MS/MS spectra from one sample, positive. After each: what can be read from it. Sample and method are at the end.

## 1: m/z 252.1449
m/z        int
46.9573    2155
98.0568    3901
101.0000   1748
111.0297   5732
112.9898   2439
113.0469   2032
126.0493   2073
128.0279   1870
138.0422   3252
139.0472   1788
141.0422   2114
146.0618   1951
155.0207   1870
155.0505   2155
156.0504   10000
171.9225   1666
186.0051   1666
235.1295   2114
C11H17N5O2, seen as [M+H]+; assigned to Nc1nc(N)c(N=O)c(OCC2CCCCC2)n1. Much of the strong signal is not assigned to this ion. It comes off at 4.3 min.

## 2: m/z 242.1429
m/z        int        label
65.9201    1202
91.9223    833
96.0553    2673       C4H6N3+ (loss of C6H14N2S)
102.0408   775
107.9506   1163
110.0481   872
112.8607   795
113.9119   795
116.0274   2306       C3H6N3S+ (loss of C7H14N2)
138.0775   1821       C5H8N5+ (loss of C5H12S)
144.0572   3101       C5H10N3S+ (loss of C5H10N2)
155.0703   853
157.0843   872
158.0509   1202
165.0635   814
186.0801   10000      C6H12N5S+ (loss of C4H8)
186.1190   988
187.0824   911
[M+H]+ of C10H19N5S; best candidate, uncertain: Terbutryn, CCNc1nc(NC(C)(C)C)nc(SC)n1. Likely class: Triazines. It comes off at 4.3 min.
Possible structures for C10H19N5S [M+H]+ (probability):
- Terbutryn, CCNc1nc(NC(C)(C)C)nc(SC)n1 0.58
- something else 0.42

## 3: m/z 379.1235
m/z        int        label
121.1022   1318
123.1213   1077
132.9638   1077
229.0773   1252       C8H10F5N2+ (loss of C9H7FO)
234.0869   1077       C11H12F4N+ (loss of C6H5F2NO)
258.0389   1428
263.0700   1230
271.1092   2000
274.0352   1077
295.9965   1406
313.0758   1428
321.0971   1626
333.0742   2593
339.1551   1121
341.1101   2307
361.1131   10000      C17H15F6N2+ (loss of H2O)
362.1184   1516
379.1234   4482       C17H17F6N2O+ (precursor)
[M+H]+ of C17H16F6N2O; best candidate, uncertain: mefloquine, OC(c1cc(C(F)(F)F)nc2c(C(F)(F)F)cccc12)C1CCCCN1. It comes off at 4.4 min.
Possible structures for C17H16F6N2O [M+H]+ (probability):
- mefloquine, OC(c1cc(C(F)(F)F)nc2c(C(F)(F)F)cccc12)C1CCCCN1 0.58
- something else 0.42

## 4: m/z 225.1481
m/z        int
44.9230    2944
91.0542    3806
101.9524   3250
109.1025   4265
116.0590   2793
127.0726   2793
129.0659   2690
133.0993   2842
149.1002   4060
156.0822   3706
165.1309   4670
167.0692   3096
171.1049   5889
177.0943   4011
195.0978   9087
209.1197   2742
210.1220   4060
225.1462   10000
Tentative composition C13H21O3+. A better scan would help confirm this. Much of the strong signal is not assigned to this ion. It comes off at 4.7 min.

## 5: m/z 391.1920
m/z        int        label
52.9995    422
53.9134    414
80.9313    454
116.0377   454
116.9291   438
129.9267   430
131.0886   454
145.0509   422        C6H10ClN2+
152.1030   430
165.0692   8394       C13H9+
166.0778   10000
167.0783   1713
176.2186   414
196.8540   414
201.0455   8433
202.0482   1940
203.0417   2305
204.0482   674
Likely Meclizine, Cc1cccc(CN2CCN(C(c3ccccc3)c3ccc(Cl)cc3)CC2)c1 (C25H27ClN2, [M+H]+). Likely class: Benzene and substituted derivatives. It comes off at 4.9 min.
Possible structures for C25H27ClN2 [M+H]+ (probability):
- Meclizine, Cc1cccc(CN2CCN(C(c3ccccc3)c3ccc(Cl)cc3)CC2)c1 0.84
- Cc1ccccc1CN1CCN(C(c2ccccc2)c2ccc(Cl)cc2)CC1 0.03
- something else 0.13

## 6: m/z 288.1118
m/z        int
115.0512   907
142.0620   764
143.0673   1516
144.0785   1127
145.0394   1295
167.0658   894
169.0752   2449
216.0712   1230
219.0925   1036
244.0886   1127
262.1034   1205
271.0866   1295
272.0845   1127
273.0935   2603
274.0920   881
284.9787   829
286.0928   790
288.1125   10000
Tentative composition C18H14N3O+. It comes off at 5.2 min.

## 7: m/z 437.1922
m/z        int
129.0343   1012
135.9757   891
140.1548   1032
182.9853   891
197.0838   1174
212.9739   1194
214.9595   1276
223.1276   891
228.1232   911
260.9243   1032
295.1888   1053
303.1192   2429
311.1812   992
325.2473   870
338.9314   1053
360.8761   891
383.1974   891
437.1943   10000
Tentative composition C24H30NaO6+. This ion alone may not settle the call. It comes off at 5.2 min.

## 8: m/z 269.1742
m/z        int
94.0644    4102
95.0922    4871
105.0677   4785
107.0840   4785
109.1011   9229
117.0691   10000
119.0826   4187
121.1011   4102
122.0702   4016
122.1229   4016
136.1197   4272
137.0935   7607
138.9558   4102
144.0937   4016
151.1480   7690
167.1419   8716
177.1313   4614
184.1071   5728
Tentative composition C15H25O4+. Much of the strong signal is not assigned to this ion. It comes off at 5.4 min.

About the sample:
Acquired on: maXis
Run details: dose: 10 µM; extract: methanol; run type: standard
Study: NIH Pharmacologically Active Library
MassIVE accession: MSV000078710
